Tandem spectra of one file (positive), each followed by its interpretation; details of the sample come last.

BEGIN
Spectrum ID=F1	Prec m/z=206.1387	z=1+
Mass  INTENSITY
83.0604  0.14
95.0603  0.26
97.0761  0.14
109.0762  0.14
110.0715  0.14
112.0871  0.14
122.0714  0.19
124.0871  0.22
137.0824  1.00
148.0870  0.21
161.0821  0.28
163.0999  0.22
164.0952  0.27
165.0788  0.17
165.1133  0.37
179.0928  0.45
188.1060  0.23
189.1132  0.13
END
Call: Ion formula probably C10H16N5+. RT 7.7 min.
Annotated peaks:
  189.1132: C10H13N4+ loss of NH3
  165.1133: C8H13N4+ loss of C2H3N
  161.0821: C8H9N4+ loss of C2H7N
  148.0870: C8H10N3+ loss of C2H6N2
  137.0824: C6H9N4+ loss of C4H7N
  124.0871: C6H10N3+ loss of C4H6N2
  122.0714: C6H8N3+ loss of C4H8N2
  112.0871: C5H10N3+ loss of C5H6N2
  110.0715: C5H8N3+ loss of C5H8N2
  109.0762: C6H9N2+ loss of C4H7N3
  97.0761: C5H9N2+ loss of C5H7N3
  95.0603: C5H7N2+ loss of C5H9N3
  83.0604: C4H7N2+ loss of C6H9N3

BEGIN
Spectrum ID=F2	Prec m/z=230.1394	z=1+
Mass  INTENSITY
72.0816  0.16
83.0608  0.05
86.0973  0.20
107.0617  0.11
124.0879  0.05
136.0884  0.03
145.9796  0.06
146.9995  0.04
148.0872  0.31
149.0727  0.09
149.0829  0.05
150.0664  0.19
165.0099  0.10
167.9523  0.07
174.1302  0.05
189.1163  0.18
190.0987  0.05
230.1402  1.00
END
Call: Ion formula probably C12H16N5+. Another ion of the same compound would help confirm this. RT 5.5 min.
Annotated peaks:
  230.1402: C12H16N5+ precursor
  149.0829: C7H9N4+ loss of C5H7N
  148.0872: C8H10N3+ loss of C4H6N2
  136.0884: C7H10N3+ loss of C5H6N2
  124.0879: C6H10N3+ loss of C6H6N2
  107.0617: C6H7N2+ loss of C6H9N3
  86.0973: C5H12N+ loss of C7H4N4
  83.0608: C4H7N2+ loss of C8H9N3
  72.0816: C4H10N+ loss of C8H6N4

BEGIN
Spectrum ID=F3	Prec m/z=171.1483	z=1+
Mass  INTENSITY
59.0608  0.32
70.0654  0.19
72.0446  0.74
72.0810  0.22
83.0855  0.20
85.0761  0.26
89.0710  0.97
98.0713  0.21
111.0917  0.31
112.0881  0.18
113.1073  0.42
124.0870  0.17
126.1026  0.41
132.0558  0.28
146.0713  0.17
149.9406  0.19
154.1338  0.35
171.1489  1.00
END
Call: Ion C9H19N2O+, likely [M+H]+ of C9H18N2O; structure open. This scan alone may not settle the call. RT 5.8 min.
Annotated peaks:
  171.1489: C9H19N2O+ precursor
  113.1073: C6H13N2+ loss of C3H6O
  111.0917: C6H11N2+ loss of C3H8O
  89.0710: C3H9N2O+ loss of C6H10
  85.0761: C4H9N2+ loss of C5H10O
  83.0855: C6H11+ loss of C3H8N2O
  72.0810: C4H10N+ loss of C5H9NO
  72.0446: C3H6NO+ loss of C6H13N
  70.0654: C4H8N+ loss of C5H11NO
  59.0608: C2H7N2+ loss of C7H12O
Candidates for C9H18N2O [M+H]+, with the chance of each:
  1-Cyclohexyl-3-ethylurea, CCNC(=O)NC1CCCCC1, p=8%
  3-Cyclohexyl-1,1-dimethylurea, CN(C)C(=O)NC1CCCCC1, p=3%
  not listed, p=89%

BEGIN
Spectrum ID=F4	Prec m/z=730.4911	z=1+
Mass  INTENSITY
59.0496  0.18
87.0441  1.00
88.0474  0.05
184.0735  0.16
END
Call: Small ions: 87.0441 C4H7O2+, 59.0496 C3H7O+. Tentative formulas, best first: C42H68NO9+, score 0.11. RT 5.4 min.

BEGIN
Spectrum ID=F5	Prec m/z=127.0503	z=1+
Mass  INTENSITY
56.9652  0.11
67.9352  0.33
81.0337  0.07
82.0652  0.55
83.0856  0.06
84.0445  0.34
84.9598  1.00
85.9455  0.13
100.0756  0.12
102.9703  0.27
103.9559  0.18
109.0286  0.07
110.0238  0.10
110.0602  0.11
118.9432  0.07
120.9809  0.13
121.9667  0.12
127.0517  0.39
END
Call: Neutral losses: NH3 to 110.0238, HNCO to 84.0445. Small ions: 110.0238 C5H4NO2+. RT 8.2 min.

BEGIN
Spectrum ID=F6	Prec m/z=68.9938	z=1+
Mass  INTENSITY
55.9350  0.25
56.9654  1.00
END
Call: Reads as inorganic or metal-containing ion. RT 5.3 min.

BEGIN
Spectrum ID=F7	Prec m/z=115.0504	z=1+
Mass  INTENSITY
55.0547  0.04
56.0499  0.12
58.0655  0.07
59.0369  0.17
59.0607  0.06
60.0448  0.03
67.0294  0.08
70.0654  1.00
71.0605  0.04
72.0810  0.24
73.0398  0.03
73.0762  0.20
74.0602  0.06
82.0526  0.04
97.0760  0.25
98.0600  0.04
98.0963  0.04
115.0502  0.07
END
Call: Ion formula probably C4H7N2O2+. The call may need more than this one scan. Some main peaks are unassigned, so the spectrum may be mixed. RT 7.4 min.

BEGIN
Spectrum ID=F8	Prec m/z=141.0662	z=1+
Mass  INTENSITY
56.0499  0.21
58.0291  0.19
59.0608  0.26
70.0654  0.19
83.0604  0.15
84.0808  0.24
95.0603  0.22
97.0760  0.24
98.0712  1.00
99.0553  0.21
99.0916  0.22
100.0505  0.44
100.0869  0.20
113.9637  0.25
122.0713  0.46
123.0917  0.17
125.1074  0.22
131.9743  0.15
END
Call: Ion C6H9N2O2+, likely [M+H]+ of C6H8N2O2; structure open. Some main peaks are unassigned, so the spectrum may be mixed. RT 7.1 min.

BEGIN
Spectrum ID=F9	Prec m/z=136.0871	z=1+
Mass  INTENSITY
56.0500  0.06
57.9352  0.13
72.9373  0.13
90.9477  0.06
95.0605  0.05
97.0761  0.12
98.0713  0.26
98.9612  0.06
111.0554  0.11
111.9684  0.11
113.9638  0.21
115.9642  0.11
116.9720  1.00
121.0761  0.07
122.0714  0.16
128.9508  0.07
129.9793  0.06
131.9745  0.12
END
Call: Composition C7H10N3+; not identified further. This scan alone may not settle the call. Some main peaks are unassigned, so the spectrum may be mixed. RT 5.4 min.

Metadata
Instrument: Q-Exactive
Sample: run type: blank
Dataset: Mouse Fecal Metabolites
